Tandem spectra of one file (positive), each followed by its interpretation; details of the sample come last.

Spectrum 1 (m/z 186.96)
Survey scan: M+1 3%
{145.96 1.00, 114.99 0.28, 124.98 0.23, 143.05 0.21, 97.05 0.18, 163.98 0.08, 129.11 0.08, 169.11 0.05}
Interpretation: Likely inorganic or metal-containing ion. This scan alone may not settle the call. Eluted at 16.6 min. Collision energy 35.

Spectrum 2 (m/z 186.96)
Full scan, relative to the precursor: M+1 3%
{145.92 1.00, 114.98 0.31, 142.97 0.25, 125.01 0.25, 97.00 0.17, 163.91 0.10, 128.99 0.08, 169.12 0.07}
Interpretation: Likely inorganic or metal-containing ion. This scan alone may not settle the call. Eluted at 16.6 min. Collision energy 35.

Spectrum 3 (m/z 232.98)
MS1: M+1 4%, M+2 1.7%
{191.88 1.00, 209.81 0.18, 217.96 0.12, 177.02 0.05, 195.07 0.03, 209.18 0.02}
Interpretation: Likely inorganic or metal-containing ion. Eluted at 16.6 min. Collision energy 35.

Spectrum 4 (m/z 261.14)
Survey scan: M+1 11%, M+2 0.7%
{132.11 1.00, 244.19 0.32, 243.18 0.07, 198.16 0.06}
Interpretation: C11H21N2O5+; most likely C11H20N2O5 as [M+H]+. No structure assigned. This scan alone may not settle the call. Eluted at 17.2 min. Collision energy 35.
Structure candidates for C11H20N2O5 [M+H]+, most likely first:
gamma-Glutamylleucine, CC(C)CC(NC(=O)CCC(N)C(=O)O)C(=O)O, p=0.10
not listed, p=0.90

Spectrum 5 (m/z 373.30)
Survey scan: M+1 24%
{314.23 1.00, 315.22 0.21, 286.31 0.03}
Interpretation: Best ion formula, uncertain: C22H37N4O+. This scan alone may not settle the call. Eluted at 17.3 min. Collision energy 35.

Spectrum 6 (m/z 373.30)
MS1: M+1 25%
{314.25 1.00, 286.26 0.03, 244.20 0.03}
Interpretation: Best ion formula, uncertain: C22H37N4O+. This scan alone may not settle the call. Eluted at 17.3 min. Collision energy 35.

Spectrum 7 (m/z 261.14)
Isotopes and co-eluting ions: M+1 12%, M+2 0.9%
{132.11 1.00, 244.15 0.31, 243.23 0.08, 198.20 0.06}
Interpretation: The ion is C11H21N2O5+. This scan alone may not settle the call. Eluted at 17.3 min. Collision energy 35.

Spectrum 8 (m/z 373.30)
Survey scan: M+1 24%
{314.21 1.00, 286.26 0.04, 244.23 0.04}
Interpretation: Best ion formula, uncertain: C22H37N4O+. This scan alone may not settle the call. Eluted at 17.4 min. Collision energy 35.

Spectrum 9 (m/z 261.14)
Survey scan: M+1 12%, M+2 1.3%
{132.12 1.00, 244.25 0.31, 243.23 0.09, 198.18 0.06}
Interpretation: The ion is C11H21N2O5+. This scan alone may not settle the call. Eluted at 17.4 min. Collision energy 35.

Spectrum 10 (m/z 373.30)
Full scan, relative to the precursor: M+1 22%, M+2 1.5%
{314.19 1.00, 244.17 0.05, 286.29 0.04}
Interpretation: Best ion formula, uncertain: C22H37N4O+. This scan alone may not settle the call. Eluted at 17.4 min. Collision energy 35.

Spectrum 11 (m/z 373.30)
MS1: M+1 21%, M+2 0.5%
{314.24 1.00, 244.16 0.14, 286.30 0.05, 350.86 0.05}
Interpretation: Best ion formula, uncertain: C22H37N4O+. This scan alone may not settle the call. Eluted at 17.5 min. Collision energy 35.

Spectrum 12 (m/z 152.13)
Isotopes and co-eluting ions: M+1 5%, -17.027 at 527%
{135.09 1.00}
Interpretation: Best ion formula, uncertain: C6H18NO3+. Another ion of the same compound would help confirm this. Eluted at 17.5 min. Collision energy 35.

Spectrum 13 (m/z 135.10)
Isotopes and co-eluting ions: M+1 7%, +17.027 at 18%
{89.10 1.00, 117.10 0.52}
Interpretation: Best ion formula, uncertain: C6H15O3+. Eluted at 17.6 min. Collision energy 35.

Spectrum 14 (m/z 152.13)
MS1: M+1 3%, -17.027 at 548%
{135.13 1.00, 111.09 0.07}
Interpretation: Best ion formula, uncertain: C6H18NO3+. Another ion of the same compound would help confirm this. Eluted at 17.6 min. Collision energy 35.

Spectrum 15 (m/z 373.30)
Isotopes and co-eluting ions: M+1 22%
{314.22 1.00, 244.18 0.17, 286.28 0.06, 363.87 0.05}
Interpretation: Best ion formula, uncertain: C22H37N4O+. This scan alone may not settle the call. Eluted at 17.6 min. Collision energy 35.

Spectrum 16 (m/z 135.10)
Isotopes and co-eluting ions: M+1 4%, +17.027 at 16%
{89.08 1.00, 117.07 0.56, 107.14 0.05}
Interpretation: Best ion formula, uncertain: C6H15O3+. This scan alone may not settle the call. Eluted at 17.7 min. Collision energy 35.

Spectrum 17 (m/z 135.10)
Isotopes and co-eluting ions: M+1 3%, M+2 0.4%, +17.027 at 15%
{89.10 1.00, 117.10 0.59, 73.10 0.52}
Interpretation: The ion is C6H15O3+. This scan alone may not settle the call. Eluted at 17.7 min. Collision energy 35.

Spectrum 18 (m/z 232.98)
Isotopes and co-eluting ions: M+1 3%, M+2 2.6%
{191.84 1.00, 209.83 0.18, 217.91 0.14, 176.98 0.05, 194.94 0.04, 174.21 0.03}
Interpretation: Likely inorganic or metal-containing ion. This scan alone may not settle the call. Eluted at 17.7 min. Collision energy 35.

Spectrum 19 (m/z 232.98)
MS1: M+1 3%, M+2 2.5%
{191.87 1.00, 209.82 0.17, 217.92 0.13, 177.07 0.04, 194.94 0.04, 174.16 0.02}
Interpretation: Likely inorganic or metal-containing ion. This scan alone may not settle the call. Eluted at 17.8 min. Collision energy 35.

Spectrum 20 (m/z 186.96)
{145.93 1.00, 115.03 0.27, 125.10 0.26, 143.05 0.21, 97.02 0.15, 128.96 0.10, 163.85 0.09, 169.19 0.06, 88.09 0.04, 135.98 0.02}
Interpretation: Likely inorganic or metal-containing ion. This scan alone may not settle the call. The spectrum may be mixed. Eluted at 17.8 min. Collision energy 35.

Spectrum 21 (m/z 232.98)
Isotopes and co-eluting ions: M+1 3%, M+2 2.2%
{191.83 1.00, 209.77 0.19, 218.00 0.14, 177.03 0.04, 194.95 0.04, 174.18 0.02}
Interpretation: Likely inorganic or metal-containing ion. Eluted at 17.8 min. Collision energy 35.

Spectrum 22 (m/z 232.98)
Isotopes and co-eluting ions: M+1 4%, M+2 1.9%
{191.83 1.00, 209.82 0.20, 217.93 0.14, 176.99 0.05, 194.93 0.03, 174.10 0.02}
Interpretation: Likely inorganic or metal-containing ion. This scan alone may not settle the call. Eluted at 17.8 min. Collision energy 35.

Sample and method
Listed for the study as a whole: Physcomitrium patens, blank sample
Mass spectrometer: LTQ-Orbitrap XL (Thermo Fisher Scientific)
Sample: treatment: 18O treatment; tissue: gametophore; strain: Gransden; organism: Physcomitrium patens
Title: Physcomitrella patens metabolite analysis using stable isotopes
